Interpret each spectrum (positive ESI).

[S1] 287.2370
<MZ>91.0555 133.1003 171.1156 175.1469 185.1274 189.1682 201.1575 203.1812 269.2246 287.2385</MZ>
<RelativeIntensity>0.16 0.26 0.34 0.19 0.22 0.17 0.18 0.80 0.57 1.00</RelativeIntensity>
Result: Ion formula C20H31O+; adduct and structure open. Possibly formed in the source. Retention time: 611 s.

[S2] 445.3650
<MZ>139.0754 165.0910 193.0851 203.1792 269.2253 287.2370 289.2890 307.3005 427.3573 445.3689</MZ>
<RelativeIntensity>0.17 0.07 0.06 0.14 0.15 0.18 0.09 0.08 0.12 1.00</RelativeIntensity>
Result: Ion formula probably C29H49O3+. This scan alone may not settle the call. Estimated probability 0.74. Retention time: 611 s.
Peak assignments: 445.3689 = C29H49O3+ precursor; 427.3573 = C29H47O2+ (H2O lost); 307.3005 = C21H39O+ (C8H10O2 lost); 289.2890 = C21H37+ (C8H12O3 lost); 287.2370 = C20H31O+ (C9H18O2 lost); 203.1792 = C15H23+; 165.0910 = C10H13O2+; 139.0754 = C8H11O2+

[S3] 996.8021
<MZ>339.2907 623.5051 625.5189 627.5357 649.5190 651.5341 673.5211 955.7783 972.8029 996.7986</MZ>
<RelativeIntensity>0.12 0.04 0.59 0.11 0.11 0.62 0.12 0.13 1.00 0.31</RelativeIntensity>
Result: Ion formula C65H106NO6+; adduct and structure open. Estimated probability 0.91. Retention time: 613 s.
Peak assignments: 996.7986 = C65H106NO6+ precursor; 955.7783 = C63H103O6+ (C2H3N lost); 673.5211 = C45H69O4+; 651.5341 = C43H71O4+; 649.5190 = C43H69O4+; 627.5357 = C41H71O4+; 625.5189 = C41H69O4+; 623.5051 = C41H67O4+; 339.2907 = C21H39O3+

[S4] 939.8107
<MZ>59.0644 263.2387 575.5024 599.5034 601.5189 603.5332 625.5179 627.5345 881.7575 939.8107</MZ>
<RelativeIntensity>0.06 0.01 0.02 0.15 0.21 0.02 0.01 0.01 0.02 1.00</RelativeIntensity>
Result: Ion formula probably C59H107N2O6+. Another ion of the same compound would help confirm this. Estimated probability 0.74. Retention time: 614 s.
Peak assignments: 939.8107 = C59H107N2O6+ precursor; 881.7575 = C57H101O6+ (C2H6N2 lost); 263.2387 = C18H31O+

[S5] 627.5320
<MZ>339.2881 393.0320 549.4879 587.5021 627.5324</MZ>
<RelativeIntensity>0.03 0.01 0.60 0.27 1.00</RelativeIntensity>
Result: Losses from the precursor: C6H6 to 549.4879. Candidate ion formulas, none certain: C39H72NaO4+ 0.12. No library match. Retention time: 618 s.

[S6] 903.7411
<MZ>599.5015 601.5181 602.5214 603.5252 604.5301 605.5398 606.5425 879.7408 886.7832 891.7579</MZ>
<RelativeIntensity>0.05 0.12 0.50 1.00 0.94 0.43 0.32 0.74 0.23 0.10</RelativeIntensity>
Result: Ion formula C57H100NaO6+; adduct and structure open. Another ion of the same compound would help confirm this. Retention time: 622 s.

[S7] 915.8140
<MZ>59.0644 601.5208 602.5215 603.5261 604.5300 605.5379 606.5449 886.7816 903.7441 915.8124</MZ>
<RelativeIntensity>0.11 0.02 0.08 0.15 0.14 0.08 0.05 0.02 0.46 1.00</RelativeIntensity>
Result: Ion formula C57H107N2O6+; adduct and structure open. Another ion of the same compound would help confirm this. Retention time: 622 s.

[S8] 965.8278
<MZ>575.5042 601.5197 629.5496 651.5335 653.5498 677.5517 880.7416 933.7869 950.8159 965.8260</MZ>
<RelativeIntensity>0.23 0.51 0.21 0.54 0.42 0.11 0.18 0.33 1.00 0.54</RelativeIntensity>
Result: Ion formula probably C61H109N2O6+. Another ion of the same compound would help confirm this. Estimated probability 0.77. Retention time: 622 s.
Peak assignments: 965.8260 = C61H109N2O6+ precursor; 880.7416 = C56H98NO6+ (C5H11N lost)

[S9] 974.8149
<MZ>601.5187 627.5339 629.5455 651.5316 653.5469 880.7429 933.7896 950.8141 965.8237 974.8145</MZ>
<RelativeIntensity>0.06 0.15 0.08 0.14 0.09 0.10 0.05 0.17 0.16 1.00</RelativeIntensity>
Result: Ion formula C63H108NO6+; adduct and structure open. This scan alone may not settle the call. Retention time: 623 s.

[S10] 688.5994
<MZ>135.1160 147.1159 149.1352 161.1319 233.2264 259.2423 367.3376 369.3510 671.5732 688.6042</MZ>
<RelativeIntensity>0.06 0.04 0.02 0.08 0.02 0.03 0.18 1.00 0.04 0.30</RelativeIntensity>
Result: A weak lead: CE 20:5, C47H74O2, [M+NH4]+. Estimated probability 0.65. Retention time: 623 s.
Peak assignments: 688.6042 = C47H78NO2+ precursor; 369.3510 = C27H45+; 367.3376 = C27H43+

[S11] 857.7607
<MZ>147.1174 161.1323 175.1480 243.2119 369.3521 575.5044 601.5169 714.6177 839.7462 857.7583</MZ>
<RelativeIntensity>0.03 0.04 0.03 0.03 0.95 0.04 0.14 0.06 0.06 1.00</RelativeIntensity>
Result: Ion formula probably C55H101O6+. Retention time: 626 s.
Peak assignments: 857.7583 = C55H101O6+ precursor; 575.5044 = C37H67O4+; 369.3521 = C27H45+; 161.1323 = C12H17+

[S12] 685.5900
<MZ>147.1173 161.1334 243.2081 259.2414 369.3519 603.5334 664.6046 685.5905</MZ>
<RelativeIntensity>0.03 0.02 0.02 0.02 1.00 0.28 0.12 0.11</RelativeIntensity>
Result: Ion formula probably C48H77O2+. Another ion of the same compound would help confirm this. Estimated probability 0.66. Retention time: 629 s.
Peak assignments: 685.5905 = C48H77O2+ precursor; 369.3519 = C27H45+

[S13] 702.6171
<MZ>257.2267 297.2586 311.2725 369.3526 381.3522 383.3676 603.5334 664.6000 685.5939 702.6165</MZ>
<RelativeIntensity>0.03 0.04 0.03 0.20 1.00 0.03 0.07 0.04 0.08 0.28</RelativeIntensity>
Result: Likely SE 28:2/20:4, CCC=CCC=CCC=CCC=CCCCCCCC(=O)OC1CCC2(C)C(=CCC3C2CCC2(C)C(C(C)C=CC(C)C(C)C)CCC32)C1 or a close isomer (C48H76O2, [M+NH4]+). Likely class: Steroids and steroid derivatives. Estimated probability 0.73. Retention time: 629 s.
Possible structures for C48H76O2 [M+NH4]+ (probability): SE 28:2/20:4, CCC=CCC=CCC=CCC=CCCCCCCC(=O)OC1CCC2(C)C(=CCC3C2CCC2(C)C(C(C)C=CC(C)C(C)C)CCC32)C1: 0.73; CCC=CCC=CCC=CCC=CCCCCCC(=O)OC1CCC2(C)C(=CCC3C2CCC2(C)C(C(C)C=CC(CC)C(C)C)CCC32)C1: 0.03; not listed: 0.24
Peak assignments: 702.6165 = C48H80NO2+ precursor; 685.5939 = C48H77O2+ (NH3 lost); 381.3522 = C28H45+; 369.3526 = C27H45+; 297.2586 = C22H33+

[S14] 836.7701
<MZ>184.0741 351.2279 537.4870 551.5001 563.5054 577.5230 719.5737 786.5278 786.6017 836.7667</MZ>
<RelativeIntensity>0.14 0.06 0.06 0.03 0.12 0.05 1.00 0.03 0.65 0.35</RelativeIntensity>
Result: Ion formula C52H102NO6+; adduct and structure open. Some main peaks are unassigned, so the spectrum may be mixed. Retention time: 629 s.

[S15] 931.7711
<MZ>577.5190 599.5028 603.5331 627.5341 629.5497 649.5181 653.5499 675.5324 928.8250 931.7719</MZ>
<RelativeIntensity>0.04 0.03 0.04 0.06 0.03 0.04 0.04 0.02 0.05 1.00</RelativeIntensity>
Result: Ion C59H104NaO6+, likely [M+Na]+ of C59H104O6; structure open. Likely class: Glycerolipids. Estimated probability 0.77. Retention time: 630 s.
Peak assignments: 931.7719 = C59H104NaO6+ precursor; 675.5324 = C43H72NaO4+; 603.5331 = C37H72NaO4+

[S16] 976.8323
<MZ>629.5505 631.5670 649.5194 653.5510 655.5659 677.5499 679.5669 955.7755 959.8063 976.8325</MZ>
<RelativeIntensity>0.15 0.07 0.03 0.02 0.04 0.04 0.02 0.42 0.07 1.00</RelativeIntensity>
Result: Ion formula probably C63H110NO6+. Retention time: 630 s.

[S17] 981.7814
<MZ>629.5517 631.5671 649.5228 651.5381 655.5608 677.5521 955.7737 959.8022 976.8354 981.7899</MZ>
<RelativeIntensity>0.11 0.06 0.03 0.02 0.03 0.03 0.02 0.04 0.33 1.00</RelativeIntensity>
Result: Ion formula probably C65H103O6+. The selected precursor is its M+2 isotope peak. Retention time: 630 s.

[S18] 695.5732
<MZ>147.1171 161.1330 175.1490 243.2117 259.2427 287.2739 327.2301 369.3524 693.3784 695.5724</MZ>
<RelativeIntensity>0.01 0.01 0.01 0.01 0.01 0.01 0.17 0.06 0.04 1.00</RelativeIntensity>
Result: Probably CE 20:4, C47H76O2, as [M+Na]+. Estimated probability 0.78. Retention time: 631 s.
Peak assignments: 695.5724 = C47H76NaO2+ precursor; 327.2301 = C20H32NaO2+; 161.1330 = C12H17+; 147.1171 = C11H15+

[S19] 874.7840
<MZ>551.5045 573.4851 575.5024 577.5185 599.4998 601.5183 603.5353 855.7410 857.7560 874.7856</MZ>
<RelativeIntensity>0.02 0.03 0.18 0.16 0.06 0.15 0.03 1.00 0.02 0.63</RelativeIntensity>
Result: Ion formula C55H104NO6+; adduct and structure open. Retention time: 632 s.

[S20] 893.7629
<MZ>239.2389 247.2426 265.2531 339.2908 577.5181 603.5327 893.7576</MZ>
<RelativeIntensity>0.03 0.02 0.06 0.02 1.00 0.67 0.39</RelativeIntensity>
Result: Ion formula probably C56H102NaO6+. Estimated probability 0.54. Retention time: 632 s.
Peak assignments: 893.7576 = C56H102NaO6+ precursor; 603.5327 = C37H72NaO4+; 265.2531 = C18H33O+

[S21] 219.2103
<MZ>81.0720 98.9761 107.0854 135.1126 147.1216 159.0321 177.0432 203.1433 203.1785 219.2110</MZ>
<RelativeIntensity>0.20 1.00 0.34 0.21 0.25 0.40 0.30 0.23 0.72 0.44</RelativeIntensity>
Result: Ion formula probably C16H27+. Some main peaks are unassigned, so the spectrum may be mixed. Retention time: 633 s.

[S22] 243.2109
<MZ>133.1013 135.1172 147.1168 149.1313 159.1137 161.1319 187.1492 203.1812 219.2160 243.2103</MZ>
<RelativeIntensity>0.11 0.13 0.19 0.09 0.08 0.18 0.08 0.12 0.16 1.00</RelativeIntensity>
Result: Ion formula probably C18H27+. Retention time: 633 s.

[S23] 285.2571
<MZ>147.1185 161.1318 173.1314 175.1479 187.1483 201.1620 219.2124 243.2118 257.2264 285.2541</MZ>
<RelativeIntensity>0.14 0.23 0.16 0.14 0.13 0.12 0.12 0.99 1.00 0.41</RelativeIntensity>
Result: Ion formula probably C21H33+. Estimated probability 0.80. Retention time: 634 s.
Peak assignments: 257.2264 = C19H29+ (C2H4 lost); 243.2118 = C18H27+ (C3H6 lost); 219.2124 = C16H27+ (C5H6 lost); 187.1483 = C14H19+ (C7H14 lost); 175.1479 = C13H19+ (C8H14 lost)

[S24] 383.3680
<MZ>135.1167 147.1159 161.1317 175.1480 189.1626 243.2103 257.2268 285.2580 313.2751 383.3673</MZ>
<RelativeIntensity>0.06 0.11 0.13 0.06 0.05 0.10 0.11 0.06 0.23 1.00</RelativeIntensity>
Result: Ion formula probably C28H47+. Retention time: 634 s.

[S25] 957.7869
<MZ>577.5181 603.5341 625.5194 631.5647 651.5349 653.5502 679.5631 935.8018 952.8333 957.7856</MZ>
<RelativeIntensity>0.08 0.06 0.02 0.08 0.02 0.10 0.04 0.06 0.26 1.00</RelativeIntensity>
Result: Ion formula probably C61H106NaO6+. This scan alone may not settle the call. Estimated probability 0.79. Retention time: 635 s.
Peak assignments: 957.7856 = C61H106NaO6+ precursor; 679.5631 = C43H76NaO4+

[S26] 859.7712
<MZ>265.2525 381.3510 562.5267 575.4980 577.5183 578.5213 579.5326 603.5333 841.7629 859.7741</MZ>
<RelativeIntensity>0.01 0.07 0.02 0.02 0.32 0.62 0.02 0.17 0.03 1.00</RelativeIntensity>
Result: Ion formula C55H103O6+; adduct and structure open. Retention time: 636 s.

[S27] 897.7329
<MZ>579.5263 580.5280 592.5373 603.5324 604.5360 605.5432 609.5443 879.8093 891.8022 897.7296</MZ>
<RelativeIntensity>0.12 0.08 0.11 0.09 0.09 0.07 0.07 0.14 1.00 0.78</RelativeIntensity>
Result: Ion formula probably C55H102KO6+. Another ion of the same compound would help confirm this. Retention time: 637 s.

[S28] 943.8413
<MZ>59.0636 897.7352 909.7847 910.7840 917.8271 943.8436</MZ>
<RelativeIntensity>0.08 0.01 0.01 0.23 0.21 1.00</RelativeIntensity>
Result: Ion formula probably C59H111N2O6+. Another ion of the same compound would help confirm this. Retention time: 637 s.

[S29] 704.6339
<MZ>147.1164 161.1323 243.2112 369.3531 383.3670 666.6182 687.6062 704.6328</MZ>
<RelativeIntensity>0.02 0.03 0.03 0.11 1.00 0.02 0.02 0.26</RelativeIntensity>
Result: [M+NH4]+ of C48H78O2; a weak lead is CCCCCC=CCC=CCC=CCCCCCCC(=O)OC1CCC2(C)C(=CCC3C2CCC2(C)C(C(C)C=CC(C)C(C)C)CCC32)C1 or something close to it. Likely class: Steroids and steroid derivatives. Estimated probability 0.64. Retention time: 638 s.
Possible structures for C48H78O2 [M+NH4]+ (probability): CCCCCC=CCC=CCC=CCCCCCCC(=O)OC1CCC2(C)C(=CCC3C2CCC2(C)C(C(C)C=CC(C)C(C)C)CCC32)C1: 0.64; not listed: 0.36
Peak assignments: 704.6328 = C48H82NO2+ precursor; 383.3670 = C28H47+; 369.3531 = C27H45+

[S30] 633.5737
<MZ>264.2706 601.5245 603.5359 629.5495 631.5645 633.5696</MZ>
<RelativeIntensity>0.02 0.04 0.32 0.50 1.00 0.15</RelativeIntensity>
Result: Reads as inorganic or metal-containing ion. Estimated probability 0.65. Retention time: 642 s.

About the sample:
Species: Mus musculus
Method: QTOF positive mode
Time: 10.5 months of age
Material: plasma
Treatment: control diet (maternal)
Title: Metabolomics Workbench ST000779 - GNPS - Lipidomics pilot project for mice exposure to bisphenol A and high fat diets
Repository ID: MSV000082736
